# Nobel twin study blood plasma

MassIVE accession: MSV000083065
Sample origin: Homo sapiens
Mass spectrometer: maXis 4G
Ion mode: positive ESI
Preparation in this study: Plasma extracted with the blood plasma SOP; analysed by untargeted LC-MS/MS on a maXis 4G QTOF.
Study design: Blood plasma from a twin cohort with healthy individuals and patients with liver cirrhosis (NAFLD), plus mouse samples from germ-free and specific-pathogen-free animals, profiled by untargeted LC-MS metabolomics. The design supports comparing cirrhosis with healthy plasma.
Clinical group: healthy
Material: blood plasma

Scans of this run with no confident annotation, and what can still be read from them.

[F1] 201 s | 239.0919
{[93.0682, 23]|[133.0643, 19]|[147.0459, 24]|[147.0811, 90] "C10H11O+"|[148.0883, 20]|[161.0590, 21]|[165.0559, 93]|[166.0604, 17]|[175.0765, 31]|[178.0634, 25]|[179.0711, 633] "C10H11O3+"|[180.0759, 30]|[193.0861, 747] "C11H13O3+"|[194.0883, 118]|[203.0698, 19]|[221.0815, 169] "C12H13O4+"|[222.0841, 24]|[239.0922, 999] "C12H15O5+ precursor"}
-> C12H15O5+; most likely C12H14O5 as [M+H]+. No structure assigned. Estimated probability 0.79.
Ranked candidates for C12H14O5 [M+H]+: 0.32 3-carboxy-4-methyl-5-propylene-2-furanpropanoic acid, CC=Cc1oc(CCC(=O)O)c(C(=O)O)c1C | 0.05 3,4-dimethyl-5-carboxyethyl-2-furanacrylic acid, Cc1c(C=CC(=O)O)oc(CCC(=O)O)c1C | 0.63 something else

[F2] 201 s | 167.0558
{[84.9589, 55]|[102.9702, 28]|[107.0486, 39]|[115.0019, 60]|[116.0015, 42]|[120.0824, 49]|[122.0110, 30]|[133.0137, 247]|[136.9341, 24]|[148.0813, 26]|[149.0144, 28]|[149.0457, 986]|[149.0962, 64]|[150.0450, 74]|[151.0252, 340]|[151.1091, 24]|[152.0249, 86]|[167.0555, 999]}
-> Tentative composition C5H11O6+. May be an in-source fragment.

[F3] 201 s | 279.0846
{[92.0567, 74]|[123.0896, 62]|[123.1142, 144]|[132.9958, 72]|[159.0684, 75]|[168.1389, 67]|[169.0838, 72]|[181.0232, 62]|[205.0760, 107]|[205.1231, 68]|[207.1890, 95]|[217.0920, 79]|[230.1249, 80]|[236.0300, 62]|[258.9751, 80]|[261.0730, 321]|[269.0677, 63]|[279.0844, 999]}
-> Tentative composition C12H16NaO6+. A better scan would help confirm this.

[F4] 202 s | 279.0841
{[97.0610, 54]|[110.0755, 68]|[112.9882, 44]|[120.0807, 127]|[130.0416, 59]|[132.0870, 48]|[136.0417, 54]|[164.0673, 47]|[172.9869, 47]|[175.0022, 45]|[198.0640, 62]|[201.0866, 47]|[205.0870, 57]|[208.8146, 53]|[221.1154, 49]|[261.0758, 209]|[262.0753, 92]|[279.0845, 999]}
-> Low-mass fragments fit 120.0807 C8H10N+. Often a marker: 120.0807 (phenylalanine immonium); isomers are possible.

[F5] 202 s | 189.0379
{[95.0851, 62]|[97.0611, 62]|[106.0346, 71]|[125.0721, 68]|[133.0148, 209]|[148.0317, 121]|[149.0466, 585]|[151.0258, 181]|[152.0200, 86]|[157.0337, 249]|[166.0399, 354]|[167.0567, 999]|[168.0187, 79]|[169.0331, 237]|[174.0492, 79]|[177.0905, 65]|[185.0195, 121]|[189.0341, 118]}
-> Unassigned.

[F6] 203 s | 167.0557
{[84.9597, 62]|[92.0139, 17]|[93.0119, 20]|[115.0416, 16]|[120.0790, 44]|[123.0186, 16]|[125.9882, 29]|[128.0452, 18]|[130.0572, 18]|[133.0121, 116]|[143.9939, 25]|[149.0451, 616] "C5H9O5+"|[150.0453, 53]|[151.0240, 118] "C4H7O6+"|[151.0433, 55]|[152.0208, 16]|[152.0368, 20]|[167.0554, 999] "C5H11O6+ precursor"}
-> Tentative composition C5H11O6+. May be an in-source fragment. Estimated probability 0.73.

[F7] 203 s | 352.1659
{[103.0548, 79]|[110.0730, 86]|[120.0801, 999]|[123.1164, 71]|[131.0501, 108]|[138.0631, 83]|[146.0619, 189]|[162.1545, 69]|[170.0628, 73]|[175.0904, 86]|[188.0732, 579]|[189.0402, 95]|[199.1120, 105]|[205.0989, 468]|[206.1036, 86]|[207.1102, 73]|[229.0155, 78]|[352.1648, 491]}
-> [M+H]+ of C20H21N3O3; probably H-phe-trp-oh, NC(Cc1ccccc1)C(=O)NC(Cc1c[nH]c2ccccc12)C(=O)O or a near isomer.

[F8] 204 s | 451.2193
{[120.0804, 999] "C8H10N+"|[121.0846, 156]|[132.1032, 84]|[164.0473, 58]|[173.0570, 115]|[184.0772, 93]|[211.1500, 54]|[216.0119, 52]|[246.0790, 77]|[274.1252, 87]|[279.0844, 134] "C12H13N3O5+•"|[279.1726, 146] "C18H21N3+•"|[292.1280, 311]|[320.1238, 370] "C15H18N3O5+"|[321.1198, 70] "C14H17N4O5+"|[434.2080, 115]|[448.1953, 50]|[451.2202, 156] "C21H31N4O7+ precursor"}
-> Tentative composition C21H31N4O7+. Estimated probability 0.58.

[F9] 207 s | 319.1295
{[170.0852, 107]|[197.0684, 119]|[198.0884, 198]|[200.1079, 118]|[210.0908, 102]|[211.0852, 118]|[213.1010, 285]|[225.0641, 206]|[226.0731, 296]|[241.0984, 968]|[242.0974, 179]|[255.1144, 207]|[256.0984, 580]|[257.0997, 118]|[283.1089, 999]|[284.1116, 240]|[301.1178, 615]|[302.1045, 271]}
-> C16H19N2O5+; most likely C16H18N2O5 as [M+H]+. No structure assigned.

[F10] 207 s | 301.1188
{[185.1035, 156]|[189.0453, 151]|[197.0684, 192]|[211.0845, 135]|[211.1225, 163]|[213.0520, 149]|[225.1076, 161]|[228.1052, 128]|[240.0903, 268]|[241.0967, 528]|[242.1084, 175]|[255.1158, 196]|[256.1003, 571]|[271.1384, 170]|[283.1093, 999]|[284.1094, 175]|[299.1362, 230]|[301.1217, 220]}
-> C16H17N2O4+; most likely C16H16N2O4 as [M+H]+. No structure assigned.

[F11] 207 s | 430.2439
{[81.0707, 33] "C6H9+"|[99.0448, 21]|[115.0377, 56]|[123.1161, 142] "C9H15+"|[133.0488, 14]|[159.0663, 185]|[176.0892, 32]|[216.1230, 628] "C10H18NO4+"|[217.1245, 64]|[218.1302, 16]|[242.1406, 47]|[298.1992, 23]|[430.2449, 999] "C21H36NO8+ precursor"}
-> Tentative composition C21H36NO8+. A better scan would help confirm this. Estimated probability 0.79.

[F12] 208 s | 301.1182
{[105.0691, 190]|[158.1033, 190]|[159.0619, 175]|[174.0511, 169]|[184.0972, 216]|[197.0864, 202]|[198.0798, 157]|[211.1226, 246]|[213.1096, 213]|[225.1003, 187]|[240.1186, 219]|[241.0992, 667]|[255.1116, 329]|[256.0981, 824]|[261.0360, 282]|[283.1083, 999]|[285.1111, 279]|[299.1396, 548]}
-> Composition C16H17N2O4+; not identified further.

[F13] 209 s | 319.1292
{[197.0720, 196] "C12H9N2O+"|[198.0786, 306] "C12H10N2O+•"|[212.0949, 404] "C13H12N2O+•"|[213.1030, 194] "C13H13N2O+"|[225.0655, 209] "C13H9N2O2+"|[226.0750, 801]|[227.1150, 113]|[229.0982, 216] "C13H13N2O2+"|[239.0873, 111]|[240.0883, 282]|[241.0974, 819] "C14H13N2O2+"|[255.1118, 312]|[256.0981, 661]|[257.0982, 214]|[283.1065, 999]|[284.0942, 137]|[301.1176, 799] "C16H17N2O4+"|[302.1034, 643] "C16H16NO5+"}
-> C16H19N2O5+; most likely C16H18N2O5 as [M+H]+. No structure assigned. Estimated probability 0.83.

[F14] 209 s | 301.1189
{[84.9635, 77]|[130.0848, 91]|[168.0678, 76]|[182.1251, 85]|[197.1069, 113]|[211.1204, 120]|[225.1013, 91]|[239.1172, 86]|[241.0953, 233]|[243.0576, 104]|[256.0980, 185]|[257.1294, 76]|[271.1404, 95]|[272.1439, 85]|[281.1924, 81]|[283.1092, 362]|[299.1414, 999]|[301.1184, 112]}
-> Tentative composition C16H17N2O4+. A better scan would help confirm this.

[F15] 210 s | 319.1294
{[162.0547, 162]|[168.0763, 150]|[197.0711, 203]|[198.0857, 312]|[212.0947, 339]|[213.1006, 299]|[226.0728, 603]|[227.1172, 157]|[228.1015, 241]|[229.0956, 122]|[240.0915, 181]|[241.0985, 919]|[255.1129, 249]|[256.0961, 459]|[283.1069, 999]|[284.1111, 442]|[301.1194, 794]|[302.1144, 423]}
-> C16H19N2O5+; most likely C16H18N2O5 as [M+H]+. No structure assigned.
